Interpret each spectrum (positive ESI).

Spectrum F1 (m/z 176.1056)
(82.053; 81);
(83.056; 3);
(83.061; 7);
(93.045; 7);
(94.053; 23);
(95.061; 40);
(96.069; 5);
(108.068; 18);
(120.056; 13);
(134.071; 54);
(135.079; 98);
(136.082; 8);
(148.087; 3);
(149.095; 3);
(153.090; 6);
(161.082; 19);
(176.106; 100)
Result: No formula scored well. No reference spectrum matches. Eluted at 4.2 min.

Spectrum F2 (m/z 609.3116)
(83.050; 7) C5H7O+;
(89.060; 16) C4H9O2+;
(101.060; 3);
(111.044; 17) C6H7O2+;
(127.075; 5) C7H11O2+;
(129.055; 6) C6H9O3+;
(133.086; 6);
(137.060; 6) C8H9O2+;
(155.070; 100);
(156.073; 9);
(173.081; 34) C8H13O4+;
(174.084; 3);
(199.096; 4);
(217.107; 26) C10H17O5+;
(218.110; 3);
(261.133; 8) C12H21O6+;
(389.180; 9) C18H29O9+;
(433.206; 6) C20H33O10+;
(477.232; 4)
Result: Tentative composition C28H49O14+. Eluted at 4.3 min.

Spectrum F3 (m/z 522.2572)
(80.056; 5);
(83.051; 5) C5H7O+;
(85.065; 7) C5H9O+;
(87.045; 16) C4H7O2+;
(89.061; 39) C4H9O2+;
(89.071; 23);
(89.108; 12);
(90.056; 27);
(92.071; 9);
(99.044; 78) C5H7O2+;
(100.049; 5);
(103.076; 44) C5H11O2+;
(111.044; 19) C6H7O2+;
(117.093; 5) C6H13O2+;
(129.056; 7) C6H9O3+;
(129.093; 8);
(133.086; 26);
(147.104; 16);
(155.070; 100);
(156.076; 13);
(161.083; 14);
(173.081; 55) C8H13O4+;
(174.085; 6);
(177.112; 8) C8H17O4+;
(217.107; 61) C10H17O5+;
(218.110; 6);
(253.107; 6) C13H17O5+;
(261.132; 7) C12H21O6+;
(308.097; 9) C11H18NO9+;
(315.149; 20);
(342.115; 10);
(345.155; 6) C16H25O8+;
(389.181; 13) C18H29O9+;
(433.207; 27) C20H33O10+;
(434.211; 8);
(455.188; 11)
Result: Tentative composition C23H40NO12+. This scan alone may not settle the call. Eluted at 4.3 min.

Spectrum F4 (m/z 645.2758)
(89.060; 15) C4H9O2+;
(107.070; 25) C4H11O3+;
(111.044; 31) C6H7O2+;
(129.055; 7) C6H9O3+;
(149.071; 79);
(150.074; 7);
(155.070; 100);
(156.073; 9);
(173.081; 42) C8H13O4+;
(175.050; 12);
(175.086; 12);
(193.097; 58);
(194.100; 6);
(199.096; 6) C10H15O4+;
(213.102; 17);
(215.118; 8);
(217.107; 86);
(218.110; 10);
(219.076; 96);
(220.079; 12);
(241.097; 8);
(255.134; 13);
(259.107; 44);
(260.110; 8);
(261.133; 14);
(281.113; 26);
(303.133; 6);
(321.145; 7);
(323.113; 20);
(365.170; 61);
(366.173; 15);
(367.139; 9);
(391.149; 10);
(429.176; 8);
(435.176; 8);
(645.276; 13) C28H46NaO15+ precursor
Result: Tentative composition C28H46NaO15+. Another ion of the same compound would help confirm this. Eluted at 4.3 min.

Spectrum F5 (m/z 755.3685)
(83.050; 6) C5H7O+;
(111.044; 16) C6H7O2+;
(127.075; 3);
(129.055; 6) C6H9O3+;
(155.070; 100);
(156.073; 9);
(173.081; 34) C8H13O4+;
(174.084; 3);
(199.096; 4);
(217.107; 52) C10H17O5+;
(218.110; 6);
(261.133; 16) C12H21O6+;
(389.180; 7) C18H29O9+;
(433.206; 35) C20H33O10+;
(434.210; 9);
(477.233; 5) C22H37O11+;
(649.306; 13) C30H49O15+;
(650.310; 6)
Result: Ion C34H59O18+, likely [M+H]+ of C34H58O18; structure open. Eluted at 4.2 min.

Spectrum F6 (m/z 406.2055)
(87.045; 4);
(89.060; 6) C4H9O2+;
(103.076; 15) C5H11O2+;
(111.044; 9) C6H7O2+;
(129.055; 4);
(133.086; 4);
(147.101; 5) C7H15O3+;
(155.070; 70);
(156.074; 8);
(173.081; 27) C8H13O4+;
(217.107; 17) C10H17O5+;
(261.133; 5) C12H21O6+;
(345.154; 6) C16H25O8+;
(389.180; 100) C18H29O9+;
(390.183; 24)
Result: [M+NH4]+ of C18H28O9; a weak lead is 1,4,7,14,17-pentaoxacyclotricosane-8,13,18,23-tetrone, O=C1CCCCC(=O)OCCOC(=O)CCCCC(=O)OCCOCCO1 or something close to it. Eluted at 4.2 min.
Chance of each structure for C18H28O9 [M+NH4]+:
1,4,7,14,17-pentaoxacyclotricosane-8,13,18,23-tetrone, O=C1CCCCC(=O)OCCOC(=O)CCCCC(=O)OCCOCCO1 36%
none of these 64%

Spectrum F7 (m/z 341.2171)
(87.045; 4);
(89.060; 85) C4H9O2+;
(90.064; 5);
(100.991; 4);
(103.076; 100) C5H11O2+;
(104.079; 6);
(111.044; 5) C6H7O2+;
(119.002; 10);
(123.092; 3);
(133.086; 42);
(134.089; 4);
(137.012; 4);
(145.017; 7);
(147.101; 23) C7H15O3+;
(149.071; 15);
(155.070; 34);
(163.028; 60);
(175.050; 4);
(177.112; 7) C8H17O4+;
(181.038; 15);
(193.097; 10);
(208.050; 4);
(219.076; 53);
(220.080; 6);
(230.081; 12);
(234.064; 3);
(243.071; 42);
(255.054; 3);
(256.079; 7);
(265.083; 4);
(267.087; 3);
(273.064; 48);
(274.068; 6);
(291.075; 16);
(320.103; 6);
(323.113; 3)
Result: [M+H]+ of C15H32O8; a weak lead is COCCOCCOCCOCCOCCOCCOCCO or something close to it. Likely class: Organooxygen compounds. Eluted at 4.3 min.
Chance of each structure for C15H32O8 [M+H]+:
COCCOCCOCCOCCOCCOCCOCCO 27%
none of these 73%

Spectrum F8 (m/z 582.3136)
(83.050; 6) C5H7O+;
(89.060; 11) C4H9O2+;
(111.044; 18) C6H7O2+;
(127.075; 4) C7H11O2+;
(129.055; 4) C6H9O3+;
(133.086; 4);
(137.060; 4) C8H9O2+;
(155.070; 100);
(156.073; 10);
(173.081; 35) C8H13O4+;
(174.084; 4);
(199.096; 3);
(217.107; 25) C10H17O5+;
(218.110; 3);
(259.107; 5);
(261.133; 6) C12H21O6+;
(345.154; 3);
(389.180; 11) C18H29O9+;
(433.206; 9) C20H33O10+;
(477.232; 5) C22H37O11+;
(521.259; 4) C24H41O12+;
(565.285; 24) C26H45O13+;
(566.288; 9)
Result: Tentative composition C26H48NO13+. Eluted at 4.2 min.

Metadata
Source: Homo sapiens
Mass spectrometer: Q Exactive
Preparation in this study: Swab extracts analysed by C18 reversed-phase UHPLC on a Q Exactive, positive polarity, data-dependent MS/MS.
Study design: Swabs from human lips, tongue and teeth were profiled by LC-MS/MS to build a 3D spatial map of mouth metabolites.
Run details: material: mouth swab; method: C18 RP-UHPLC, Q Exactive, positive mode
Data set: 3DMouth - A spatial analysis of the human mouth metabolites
Keywords: Human, Swab, Mouth, Teeth
